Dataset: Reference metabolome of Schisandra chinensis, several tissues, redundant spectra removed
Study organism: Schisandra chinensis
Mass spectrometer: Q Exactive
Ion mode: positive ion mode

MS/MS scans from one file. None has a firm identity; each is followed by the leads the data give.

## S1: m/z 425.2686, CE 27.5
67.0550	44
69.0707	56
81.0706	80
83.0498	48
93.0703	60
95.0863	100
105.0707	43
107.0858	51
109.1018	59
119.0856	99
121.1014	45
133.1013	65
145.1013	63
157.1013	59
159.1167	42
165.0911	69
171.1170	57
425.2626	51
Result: Small ions: 171.1170 C13H15+, 159.1167 C12H15+, 157.1013 C12H13+, 145.1013 C11H13+, 133.1013 C10H13+, 121.1014 C9H13+, 119.0856 C9H11+, 109.1018 C8H13+, 107.0858 C8H11+, 93.0703 C7H9+, 83.0498 C5H7O+.

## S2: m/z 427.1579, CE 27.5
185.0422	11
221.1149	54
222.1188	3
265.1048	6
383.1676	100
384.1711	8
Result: Ion formula probably C18H28NaO10+.
Peak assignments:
383.1676 C17H28NaO8+ (CO2 lost)
265.1048 C12H18NaO5+ (C6H10O5 lost)
221.1149 C11H18NaO3+
185.0422 C6H10NaO5+

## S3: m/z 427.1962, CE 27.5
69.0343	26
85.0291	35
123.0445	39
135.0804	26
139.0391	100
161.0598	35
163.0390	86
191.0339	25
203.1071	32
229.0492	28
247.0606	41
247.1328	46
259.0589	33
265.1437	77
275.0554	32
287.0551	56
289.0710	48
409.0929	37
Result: Ion formula probably C21H31O9+.
Peak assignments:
265.1437 C15H21O4+ (C6H10O5 lost)
247.1328 C15H19O3+ (C6H12O6 lost)
229.0492 C13H9O4+ (C8H22O5 lost)
203.1071 C13H15O2+
191.0339 C10H7O4+
163.0390 C9H7O3+
161.0598 C10H9O2+
139.0391 C7H7O3+
135.0804 C9H11O+
123.0445 C7H7O2+
85.0291 C4H5O2+
69.0343 C4H5O+

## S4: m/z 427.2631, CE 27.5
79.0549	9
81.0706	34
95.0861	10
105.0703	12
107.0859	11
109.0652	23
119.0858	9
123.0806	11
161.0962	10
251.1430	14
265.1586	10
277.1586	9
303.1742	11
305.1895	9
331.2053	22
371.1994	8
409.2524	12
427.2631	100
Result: Losses from the precursor: H2O to 409.2524. Small ions: 123.0806 C8H11O+, 119.0858 C9H11+, 109.0652 C7H9O+, 107.0859 C8H11+, 105.0703 C8H9+, 95.0861 C7H11+.

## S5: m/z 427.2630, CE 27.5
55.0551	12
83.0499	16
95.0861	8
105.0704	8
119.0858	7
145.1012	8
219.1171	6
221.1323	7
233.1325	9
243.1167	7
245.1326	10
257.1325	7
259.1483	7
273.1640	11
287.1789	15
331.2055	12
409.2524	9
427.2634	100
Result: Losses from the precursor: H2O to 409.2524. Small ions: 145.1012 C11H13+, 119.0858 C9H11+, 105.0704 C8H9+, 95.0861 C7H11+.

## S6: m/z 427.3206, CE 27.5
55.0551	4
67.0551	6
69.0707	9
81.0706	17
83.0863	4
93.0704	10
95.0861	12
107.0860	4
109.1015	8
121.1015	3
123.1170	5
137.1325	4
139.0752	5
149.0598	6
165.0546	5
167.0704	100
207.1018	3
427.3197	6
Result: Tentatively CC(C)=CCCC(C)=CCCC(C)=CCCC1(C)CCc2c(C)c(C)c(O)c(O)c2O1 or a related isomer (C28H42O3, [M+H]+). Class: Prenol lipids.
Peak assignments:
427.3197 C28H43O3+ precursor
167.0704 C9H11O3+
165.0546 C9H9O3+
149.0598 C9H9O2+
139.0752 C8H11O2+
123.1170 C9H15+
109.1015 C8H13+
95.0861 C7H11+
93.0704 C7H9+
81.0706 C6H9+
69.0707 C5H9+
67.0551 C5H7+

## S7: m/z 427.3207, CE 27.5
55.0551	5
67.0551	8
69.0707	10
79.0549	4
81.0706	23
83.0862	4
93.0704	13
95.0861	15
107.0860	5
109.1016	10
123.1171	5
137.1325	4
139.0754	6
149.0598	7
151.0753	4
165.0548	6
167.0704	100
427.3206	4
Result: Tentatively CC(C)=CCCC(C)=CCCC(C)=CCCC1(C)CCc2c(C)c(C)c(O)c(O)c2O1 or a related isomer (C28H42O3, [M+H]+).
Peak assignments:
427.3206 C28H43O3+ precursor
167.0704 C9H11O3+
165.0548 C9H9O3+
151.0753 C9H11O2+
149.0598 C9H9O2+
139.0754 C8H11O2+
123.1171 C9H15+
109.1016 C8H13+
107.0860 C8H11+
95.0861 C7H11+
93.0704 C7H9+
83.0862 C6H11+
81.0706 C6H9+
79.0549 C6H7+
69.0707 C5H9+
67.0551 C5H7+
55.0551 C4H7+

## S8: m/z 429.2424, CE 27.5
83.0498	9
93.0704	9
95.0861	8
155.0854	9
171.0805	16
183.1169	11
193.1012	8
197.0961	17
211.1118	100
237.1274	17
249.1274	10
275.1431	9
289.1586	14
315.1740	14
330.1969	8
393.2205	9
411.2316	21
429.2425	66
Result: Ion formula probably C29H33O3+.
Peak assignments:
429.2425 C29H33O3+ precursor
411.2316 C29H31O2+ (H2O lost)
315.1740 C23H23O+ (C6H10O2 lost)
289.1586 C21H21O+ (C8H12O2 lost)
275.1431 C20H19O+ (C9H14O2 lost)
249.1274 C18H17O+ (C11H16O2 lost)
237.1274 C17H17O+ (C12H16O2 lost)
211.1118 C15H15O+
197.0961 C14H13O+
193.1012 C15H13+
183.1169 C14H15+
171.0805 C12H11O+
155.0854 C12H11+
95.0861 C7H11+
93.0704 C7H9+
83.0498 C5H7O+

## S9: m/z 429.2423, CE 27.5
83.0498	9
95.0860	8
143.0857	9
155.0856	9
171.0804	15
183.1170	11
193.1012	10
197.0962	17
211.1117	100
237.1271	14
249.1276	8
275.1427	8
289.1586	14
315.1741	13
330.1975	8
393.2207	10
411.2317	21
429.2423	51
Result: Ion formula probably C29H33O3+.
Peak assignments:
429.2423 C29H33O3+ precursor
411.2317 C29H31O2+ (H2O lost)
393.2207 C29H29O+ (2 H2O lost)
315.1741 C23H23O+ (C6H10O2 lost)
289.1586 C21H21O+ (C8H12O2 lost)
275.1427 C20H19O+ (C9H14O2 lost)
249.1276 C18H17O+ (C11H16O2 lost)
237.1271 C17H17O+ (C12H16O2 lost)
211.1117 C15H15O+
197.0962 C14H13O+
193.1012 C15H13+
183.1170 C14H15+
171.0804 C12H11O+
155.0856 C12H11+
143.0857 C11H11+
95.0860 C7H11+
83.0498 C5H7O+

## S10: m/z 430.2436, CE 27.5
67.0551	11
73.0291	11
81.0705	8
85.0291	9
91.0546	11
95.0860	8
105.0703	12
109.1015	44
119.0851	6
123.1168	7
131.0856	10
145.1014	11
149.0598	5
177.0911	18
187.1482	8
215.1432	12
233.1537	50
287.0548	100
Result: Ion C21H36NO8+, likely [M+NH4]+ of C21H32O8; structure open.
Peak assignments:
233.1537 C15H21O2+ (C6H15NO6 lost)
215.1432 C15H19O+
187.1482 C14H19+
177.0911 C11H13O2+
149.0598 C9H9O2+
145.1014 C11H13+
131.0856 C10H11+
123.1168 C9H15+
119.0851 C9H11+
109.1015 C8H13+
105.0703 C8H9+
95.0860 C7H11+
91.0546 C7H7+
85.0291 C4H5O2+
81.0705 C6H9+
73.0291 C3H5O2+
67.0551 C5H7+

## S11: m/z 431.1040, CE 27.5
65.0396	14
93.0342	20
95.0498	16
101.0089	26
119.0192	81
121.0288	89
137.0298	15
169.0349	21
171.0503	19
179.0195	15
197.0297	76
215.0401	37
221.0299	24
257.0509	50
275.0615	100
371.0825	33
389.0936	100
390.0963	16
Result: Tentative formulas, best first: C22H18F3N2O2S+ (85% of fragment height); C14H23O15+ (71% of fragment height). If right, neutral C22H17F3N2O2S, [M+H]+. Under C22H18F3N2O2S+: fragment formulas: 389.0936 C20H16F3N2OS+, 371.0825 C20H14F3N2S+, 275.0615 C17H8FN2O+, 121.0288 C7H5O2+. Losses from the precursor: C2H2O to 389.0936, C2H4O2 to 371.0825.

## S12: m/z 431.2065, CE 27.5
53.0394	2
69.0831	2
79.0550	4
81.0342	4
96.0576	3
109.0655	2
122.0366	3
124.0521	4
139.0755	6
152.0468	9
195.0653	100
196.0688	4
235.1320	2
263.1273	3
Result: Ion formula probably C24H31O7+.
Peak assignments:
195.0653 C10H11O4+
139.0755 C8H11O2+
79.0550 C6H7+

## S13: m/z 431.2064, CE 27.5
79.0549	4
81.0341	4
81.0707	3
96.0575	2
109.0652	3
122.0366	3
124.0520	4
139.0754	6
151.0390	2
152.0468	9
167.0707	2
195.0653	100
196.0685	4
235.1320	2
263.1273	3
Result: Ion formula probably C24H31O7+.
Peak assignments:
195.0653 C10H11O4+
139.0754 C8H11O2+
81.0341 C5H5O+
79.0549 C6H7+

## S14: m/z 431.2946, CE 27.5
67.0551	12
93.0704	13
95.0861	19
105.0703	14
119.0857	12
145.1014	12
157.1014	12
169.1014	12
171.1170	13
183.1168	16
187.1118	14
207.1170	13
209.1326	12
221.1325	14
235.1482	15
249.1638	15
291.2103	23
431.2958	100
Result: Ion formula probably C30H39O2+.
Peak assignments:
431.2958 C30H39O2+ precursor
291.2103 C22H27+ (C8H12O2 lost)
249.1638 C19H21+ (C11H18O2 lost)
235.1482 C18H19+ (C12H20O2 lost)
221.1325 C17H17+
209.1326 C16H17+
207.1170 C16H15+
187.1118 C13H15O+
183.1168 C14H15+
171.1170 C13H15+
169.1014 C13H13+
157.1014 C12H13+
145.1014 C11H13+
119.0857 C9H11+
105.0703 C8H9+
95.0861 C7H11+
93.0704 C7H9+
67.0551 C5H7+

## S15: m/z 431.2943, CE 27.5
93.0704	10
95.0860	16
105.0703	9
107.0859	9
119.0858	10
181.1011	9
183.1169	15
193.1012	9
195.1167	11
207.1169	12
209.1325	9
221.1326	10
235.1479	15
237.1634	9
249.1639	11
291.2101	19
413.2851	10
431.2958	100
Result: Ion formula probably C30H39O2+.
Peak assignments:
431.2958 C30H39O2+ precursor
413.2851 C30H37O+ (H2O lost)
249.1639 C19H21+ (C11H18O2 lost)
237.1634 C18H21+ (C12H18O2 lost)
235.1479 C18H19+ (C12H20O2 lost)
221.1326 C17H17+
209.1325 C16H17+
207.1169 C16H15+
195.1167 C15H15+
193.1012 C15H13+
183.1169 C14H15+
181.1011 C14H13+
119.0858 C9H11+
107.0859 C8H11+
105.0703 C8H9+
95.0860 C7H11+
93.0704 C7H9+

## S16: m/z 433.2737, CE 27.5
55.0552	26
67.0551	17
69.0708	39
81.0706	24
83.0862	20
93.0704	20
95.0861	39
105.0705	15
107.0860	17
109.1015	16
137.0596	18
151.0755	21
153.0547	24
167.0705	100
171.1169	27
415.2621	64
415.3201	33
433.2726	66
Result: Ion formula probably C29H37O3+.
Peak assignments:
433.2726 C29H37O3+ precursor
171.1169 C13H15+
167.0705 C9H11O3+
153.0547 C8H9O3+
151.0755 C9H11O2+
137.0596 C8H9O2+
109.1015 C8H13+
107.0860 C8H11+
105.0705 C8H9+
95.0861 C7H11+
93.0704 C7H9+
83.0862 C6H11+
81.0706 C6H9+
69.0708 C5H9+
67.0551 C5H7+
55.0552 C4H7+

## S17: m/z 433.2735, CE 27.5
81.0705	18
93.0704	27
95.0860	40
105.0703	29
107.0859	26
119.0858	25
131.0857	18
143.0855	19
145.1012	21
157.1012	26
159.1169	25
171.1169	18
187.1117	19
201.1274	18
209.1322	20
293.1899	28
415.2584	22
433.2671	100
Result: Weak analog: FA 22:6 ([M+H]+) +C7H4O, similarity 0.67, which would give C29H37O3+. Tentative formulas, best first: C29H37O3+ (91% of fragment height). Under C29H37O3+: fragments: 293.1899 C21H25O+, 209.1322 C16H17+, 201.1274 C14H17O+, 187.1117 C13H15O+, 171.1169 C13H15+, 159.1169 C12H15+, 157.1012 C12H13+, 145.1012 C11H13+, 143.0855 C11H11+, 131.0857 C10H11+, 119.0858 C9H11+, 107.0859 C8H11+, 105.0703 C8H9+, 95.0860 C7H11+, 93.0704 C7H9+, 81.0705 C6H9+.

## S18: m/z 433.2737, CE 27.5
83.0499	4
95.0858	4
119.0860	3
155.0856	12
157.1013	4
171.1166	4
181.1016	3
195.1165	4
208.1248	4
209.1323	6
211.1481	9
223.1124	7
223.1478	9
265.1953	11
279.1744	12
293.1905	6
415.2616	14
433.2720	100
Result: Ion formula probably C29H37O3+.
Peak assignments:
433.2720 C29H37O3+ precursor
293.1905 C21H25O+ (C8H12O2 lost)
279.1744 C20H23O+ (C9H14O2 lost)
265.1953 C20H25+ (C9H12O3 lost)
223.1478 C17H19+
223.1124 C16H15O+
211.1481 C16H19+
209.1323 C16H17+
208.1248 C16H16+•
195.1165 C15H15+
181.1016 C14H13+
171.1166 C13H15+
157.1013 C12H13+
155.0856 C12H11+
119.0860 C9H11+
95.0858 C7H11+
83.0499 C5H7O+

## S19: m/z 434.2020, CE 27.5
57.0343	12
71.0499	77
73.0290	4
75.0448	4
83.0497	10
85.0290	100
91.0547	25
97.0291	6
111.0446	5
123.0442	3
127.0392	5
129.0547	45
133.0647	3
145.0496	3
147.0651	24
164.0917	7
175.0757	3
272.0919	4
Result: Tentatively CC1OC(OC2C(OCc3ccccc3)OC(CO)C(O)C2O)C(O)C(O)C1O or a related isomer (C19H28O10, [M+NH4]+). Class: Organooxygen compounds.
Structure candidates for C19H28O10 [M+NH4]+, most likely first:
hydrangeifolin I, CC1OC(OCC2OC(OCc3ccccc3)C(O)C(O)C2O)C(O)C(O)C1O, p=0.15
CC1OC(OC2C(OCc3ccccc3)OC(CO)C(O)C2O)C(O)C(O)C1O, p=0.12
other, p=0.73
Peak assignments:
164.0917 C6H14NO4+
147.0651 C6H11O4+
129.0547 C6H9O3+
127.0392 C6H7O3+
111.0446 C6H7O2+
97.0291 C5H5O2+
91.0547 C7H7+
85.0290 C4H5O2+
83.0497 C5H7O+
71.0499 C4H7O+
57.0343 C3H5O+

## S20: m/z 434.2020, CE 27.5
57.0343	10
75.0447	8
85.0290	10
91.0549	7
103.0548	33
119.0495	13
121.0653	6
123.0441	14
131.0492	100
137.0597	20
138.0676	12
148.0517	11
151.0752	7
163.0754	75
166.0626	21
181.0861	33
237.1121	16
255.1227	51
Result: Tentatively COc1cc(C=CCO)ccc1OC(CO)COC1OC(CO)C(O)C(O)C1O or a related isomer (C19H28O10, [M+NH4]+).
Structure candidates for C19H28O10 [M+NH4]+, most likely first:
COc1cc(C=CCO)ccc1OC(CO)COC1OC(CO)C(O)C(O)C1O, p=0.28
COc1cc(C=CCOC(CO)COC2OC(CO)C(O)C(O)C2O)ccc1O, p=0.13
other, p=0.59
Peak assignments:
255.1227 C13H19O5+ (C6H13NO5 lost)
237.1121 C13H17O4+ (C6H15NO6 lost)
181.0861 C10H13O3+
166.0626 C9H10O3+•
163.0754 C10H11O2+
151.0752 C9H11O2+
148.0517 C9H8O2+•
138.0676 C8H10O2+•
137.0597 C8H9O2+
131.0492 C9H7O+
123.0441 C7H7O2+
121.0653 C8H9O+
119.0495 C8H7O+
103.0548 C8H7+
91.0549 C7H7+
85.0290 C4H5O2+
75.0447 C3H7O2+
57.0343 C3H5O+

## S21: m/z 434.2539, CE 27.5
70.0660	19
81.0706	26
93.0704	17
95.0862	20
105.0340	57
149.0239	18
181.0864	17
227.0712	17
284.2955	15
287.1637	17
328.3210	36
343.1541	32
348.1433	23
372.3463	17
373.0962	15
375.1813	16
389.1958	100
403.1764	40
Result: Ion formula probably C24H36NO6+.
Peak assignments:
389.1958 C22H29O6+ (C2H7N lost)
375.1813 C21H27O6+ (C3H9N lost)
287.1637 C18H23O3+ (C6H13NO3 lost)
227.0712 C14H11O3+
181.0864 C10H13O3+
149.0239 C8H5O3+
105.0340 C7H5O+
95.0862 C7H11+
93.0704 C7H9+
81.0706 C6H9+

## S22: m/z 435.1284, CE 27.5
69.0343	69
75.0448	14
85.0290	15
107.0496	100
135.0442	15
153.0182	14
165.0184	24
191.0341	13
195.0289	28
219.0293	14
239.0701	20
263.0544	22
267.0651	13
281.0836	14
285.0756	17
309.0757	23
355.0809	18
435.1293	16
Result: Tentatively Engeletin, CC1OC(OC2C(=O)c3c(O)cc(O)cc3OC2c2ccc(O)cc2)C(O)C(O)C1O or a related isomer (C21H22O10, [M+H]+). Class: Flavonoids.
Structure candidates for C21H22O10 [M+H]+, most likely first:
Engeletin, CC1OC(OC2C(=O)c3c(O)cc(O)cc3OC2c2ccc(O)cc2)C(O)C(O)C1O, p=0.13
other, p=0.87
Peak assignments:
435.1293 C21H23O10+ precursor
355.0809 C19H15O7+ (C2H8O3 lost)
309.0757 C18H13O5+ (C3H10O5 lost)
285.0756 C16H13O5+ (C5H10O5 lost)
267.0651 C16H11O4+ (C5H12O6 lost)
239.0701 C15H11O3+ (C6H12O7 lost)
219.0293 C11H7O5+
195.0289 C9H7O5+
191.0341 C10H7O4+
165.0184 C8H5O4+
153.0182 C7H5O4+
135.0442 C8H7O2+
107.0496 C7H7O+
85.0290 C4H5O2+
75.0448 C3H7O2+
69.0343 C4H5O+

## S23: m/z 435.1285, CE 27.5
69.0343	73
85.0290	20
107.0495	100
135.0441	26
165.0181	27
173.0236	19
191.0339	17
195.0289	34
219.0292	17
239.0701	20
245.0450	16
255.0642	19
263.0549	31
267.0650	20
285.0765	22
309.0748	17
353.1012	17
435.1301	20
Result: Tentatively Engeletin, CC1OC(OC2C(=O)c3c(O)cc(O)cc3OC2c2ccc(O)cc2)C(O)C(O)C1O or a related isomer (C21H22O10, [M+H]+). Class: Flavonoids.
Structure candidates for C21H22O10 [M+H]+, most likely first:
Engeletin, CC1OC(OC2C(=O)c3c(O)cc(O)cc3OC2c2ccc(O)cc2)C(O)C(O)C1O, p=0.13
other, p=0.87
Peak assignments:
435.1301 C21H23O10+ precursor
285.0765 C16H13O5+ (C5H10O5 lost)
267.0650 C16H11O4+ (C5H12O6 lost)
263.0549 C13H11O6+ (C8H12O4 lost)
245.0450 C13H9O5+ (C8H14O5 lost)
239.0701 C15H11O3+ (C6H12O7 lost)
219.0292 C11H7O5+
195.0289 C9H7O5+
191.0339 C10H7O4+
165.0181 C8H5O4+
135.0441 C8H7O2+
107.0495 C7H7O+
85.0290 C4H5O2+
69.0343 C4H5O+

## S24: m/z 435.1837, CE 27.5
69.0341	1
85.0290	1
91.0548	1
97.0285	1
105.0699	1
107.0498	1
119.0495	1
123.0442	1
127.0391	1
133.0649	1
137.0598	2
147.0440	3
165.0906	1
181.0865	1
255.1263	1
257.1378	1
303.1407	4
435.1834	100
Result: Small ions: 127.0391 C6H7O3+, 123.0442 C7H7O2+, 107.0498 C7H7O+, 105.0699 C8H9+, 97.0285 C5H5O2+, 91.0548 C7H7+, 85.0290 C4H5O2+. Often a marker: 91.0548 (benzyl or tropylium); isomers are possible.

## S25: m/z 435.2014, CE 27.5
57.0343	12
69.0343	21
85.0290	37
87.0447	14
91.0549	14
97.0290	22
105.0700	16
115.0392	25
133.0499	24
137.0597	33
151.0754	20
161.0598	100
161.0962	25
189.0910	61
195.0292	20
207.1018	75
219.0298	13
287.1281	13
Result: Ion C23H31O8+, likely [M+H]+ of C23H30O8; structure open.
Peak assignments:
287.1281 C17H19O4+ (C6H12O4 lost)
219.0298 C11H7O5+
207.1018 C12H15O3+
195.0292 C9H7O5+
189.0910 C12H13O2+
161.0962 C11H13O+
161.0598 C10H9O2+
151.0754 C9H11O2+
137.0597 C8H9O2+
133.0499 C5H9O4+
115.0392 C5H7O3+
105.0700 C8H9+
97.0290 C5H5O2+
91.0549 C7H7+
87.0447 C4H7O2+
85.0290 C4H5O2+
69.0343 C4H5O+
57.0343 C3H5O+
